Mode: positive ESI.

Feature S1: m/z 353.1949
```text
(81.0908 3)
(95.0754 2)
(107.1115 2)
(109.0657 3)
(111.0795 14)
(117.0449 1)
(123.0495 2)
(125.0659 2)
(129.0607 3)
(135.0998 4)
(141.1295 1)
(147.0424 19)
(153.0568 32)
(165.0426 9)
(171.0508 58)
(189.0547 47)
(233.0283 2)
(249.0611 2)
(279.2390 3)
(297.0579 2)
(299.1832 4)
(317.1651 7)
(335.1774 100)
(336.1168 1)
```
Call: Ion formula C19H29O6+; adduct and structure open. A better scan would help confirm this. Much of the strong signal is not assigned to this ion. Elutes at 6.4 min.

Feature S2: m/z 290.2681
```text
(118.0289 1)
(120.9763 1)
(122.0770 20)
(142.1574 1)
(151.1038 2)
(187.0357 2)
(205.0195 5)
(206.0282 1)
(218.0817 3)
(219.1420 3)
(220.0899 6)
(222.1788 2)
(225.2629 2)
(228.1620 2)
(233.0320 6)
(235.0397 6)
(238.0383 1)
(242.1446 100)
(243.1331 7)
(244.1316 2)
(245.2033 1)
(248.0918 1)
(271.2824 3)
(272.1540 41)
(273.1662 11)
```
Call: Ion formula probably C16H36NO3+. A better scan would help confirm this. Much of the strong signal is not assigned to this ion. Elutes at 6.4 min.

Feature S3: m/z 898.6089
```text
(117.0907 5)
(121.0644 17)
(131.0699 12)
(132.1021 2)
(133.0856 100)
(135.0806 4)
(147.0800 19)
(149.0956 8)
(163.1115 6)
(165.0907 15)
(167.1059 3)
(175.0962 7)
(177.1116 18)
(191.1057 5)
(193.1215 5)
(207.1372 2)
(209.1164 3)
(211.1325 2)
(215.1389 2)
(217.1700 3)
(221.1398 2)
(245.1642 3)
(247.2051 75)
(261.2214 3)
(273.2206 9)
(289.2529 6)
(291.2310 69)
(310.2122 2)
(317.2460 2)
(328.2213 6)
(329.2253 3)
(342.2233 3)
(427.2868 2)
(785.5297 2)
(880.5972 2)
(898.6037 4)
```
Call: Tentatively CCCCCCCCCc1ccc(OCCOCCOCCOCCOCCOCCOCCOCCOCCOCCOCCOCCOCCOCCOCCO)cc1 or a related isomer (C45H84O16, [M+NH4]+). Estimated probability 0.52. Elutes at 6.4 min.
Possible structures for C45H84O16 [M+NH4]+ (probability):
- CCCCCCCCCc1ccc(OCCOCCOCCOCCOCCOCCOCCOCCOCCOCCOCCOCCOCCOCCOCCO)cc1 0.25
- CCCCCC(C)(CC)c1ccc(OCCOCCOCCOCCOCCOCCOCCOCCOCCOCCOCCOCCOCCOCCOCCO)cc1 0.04
- something else 0.71

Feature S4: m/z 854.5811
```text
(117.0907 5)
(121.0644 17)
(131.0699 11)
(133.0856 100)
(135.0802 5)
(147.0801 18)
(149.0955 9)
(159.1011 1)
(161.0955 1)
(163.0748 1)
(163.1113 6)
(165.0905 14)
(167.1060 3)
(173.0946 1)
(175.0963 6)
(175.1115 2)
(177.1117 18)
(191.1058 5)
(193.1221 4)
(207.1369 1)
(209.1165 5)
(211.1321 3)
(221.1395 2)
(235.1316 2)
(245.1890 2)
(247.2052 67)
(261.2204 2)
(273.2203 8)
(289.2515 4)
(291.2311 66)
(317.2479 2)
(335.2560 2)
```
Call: Tentatively CCCCCCCCCc1ccc(OCCOCCOCCOCCOCCOCCOCCOCCOCCOCCOCCOCCOCCOCCO)cc1 or a related isomer (C43H80O15, [M+NH4]+). Class: Phenol ethers. Estimated probability 0.52. Elutes at 6.4 min.
Possible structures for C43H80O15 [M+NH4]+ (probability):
- CCCCCCCCCc1ccc(OCCOCCOCCOCCOCCOCCOCCOCCOCCOCCOCCOCCOCCOCCO)cc1 0.23
- CCC(C)CCC(CC)c1ccc(OCCOCCOCCOCCOCCOCCOCCOCCOCCOCCOCCOCCOCCOCCO)cc1 0.04
- CCCCCCC(C)(C)c1ccc(OCCOCCOCCOCCOCCOCCOCCOCCOCCOCCOCCOCCOCCOCCO)cc1 0.03
- something else 0.70

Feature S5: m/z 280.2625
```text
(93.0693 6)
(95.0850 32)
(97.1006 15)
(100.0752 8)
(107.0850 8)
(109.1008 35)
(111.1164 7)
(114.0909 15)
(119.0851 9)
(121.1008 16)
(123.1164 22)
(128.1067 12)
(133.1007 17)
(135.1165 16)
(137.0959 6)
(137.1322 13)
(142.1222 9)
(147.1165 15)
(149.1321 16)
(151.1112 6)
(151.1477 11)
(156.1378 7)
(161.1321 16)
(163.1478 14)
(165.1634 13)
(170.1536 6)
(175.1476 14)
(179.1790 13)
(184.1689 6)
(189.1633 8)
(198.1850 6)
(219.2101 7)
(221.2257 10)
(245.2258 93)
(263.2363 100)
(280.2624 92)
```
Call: Neutral losses: NH3 to 263.2363, H2O + NH3 to 245.2258. Ion C18H34NO+, likely [M+H]+ of C18H33NO; structure open. Class: Fatty Acyls. Estimated probability 0.88. Elutes at 6.4 min.

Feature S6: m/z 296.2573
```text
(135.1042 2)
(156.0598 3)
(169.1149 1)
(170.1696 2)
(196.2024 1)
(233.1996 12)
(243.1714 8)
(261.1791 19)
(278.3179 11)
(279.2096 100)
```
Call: Ion formula probably C18H34NO2+. Much of the strong signal is not assigned to this ion. Elutes at 6.5 min.

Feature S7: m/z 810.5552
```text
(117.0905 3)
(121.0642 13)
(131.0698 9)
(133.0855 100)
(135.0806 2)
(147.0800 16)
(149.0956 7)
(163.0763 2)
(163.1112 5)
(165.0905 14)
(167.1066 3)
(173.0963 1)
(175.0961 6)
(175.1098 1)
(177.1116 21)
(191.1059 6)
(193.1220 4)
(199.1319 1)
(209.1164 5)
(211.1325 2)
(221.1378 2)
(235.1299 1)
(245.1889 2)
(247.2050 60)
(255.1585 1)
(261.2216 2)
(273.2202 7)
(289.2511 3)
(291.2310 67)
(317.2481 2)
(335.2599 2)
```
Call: Tentatively CCCCCCCCCc1ccc(OCCOCCOCCOCCOCCOCCOCCOCCOCCOCCOCCOCCOCCO)cc1 or a related isomer (C41H76O14, [M+NH4]+). Class: Phenol ethers. Estimated probability 0.53. Elutes at 6.5 min.
Possible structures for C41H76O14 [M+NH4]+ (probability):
- CCCCCCCCCc1ccc(OCCOCCOCCOCCOCCOCCOCCOCCOCCOCCOCCOCCOCCO)cc1 0.38
- CCC(C)CCC(CC)c1ccc(OCCOCCOCCOCCOCCOCCOCCOCCOCCOCCOCCOCCOCCO)cc1 0.06
- CCCCCCC(C)(C)c1ccc(OCCOCCOCCOCCOCCOCCOCCOCCOCCOCCOCCOCCOCCO)cc1 0.05
- CCCCCC(C)(CC)c1ccc(OCCOCCOCCOCCOCCOCCOCCOCCOCCOCCOCCOCCOCCO)cc1 0.04
- something else 0.47

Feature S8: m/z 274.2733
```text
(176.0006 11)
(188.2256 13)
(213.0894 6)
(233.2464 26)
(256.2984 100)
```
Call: Ion formula C16H36NO2+; adduct and structure open. Elutes at 6.5 min.

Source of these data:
Source given for the study: soil microbial community
Mass spectrometer: LTQ Orbitrap Velos Pro
Preparation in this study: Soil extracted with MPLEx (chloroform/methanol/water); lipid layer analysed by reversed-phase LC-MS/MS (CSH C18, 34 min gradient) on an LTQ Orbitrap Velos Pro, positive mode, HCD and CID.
Treatment: dry soil, no rewetting
Method: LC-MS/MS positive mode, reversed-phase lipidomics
Material: arid grassland soil
Time: 0 min after wet-up
Dataset: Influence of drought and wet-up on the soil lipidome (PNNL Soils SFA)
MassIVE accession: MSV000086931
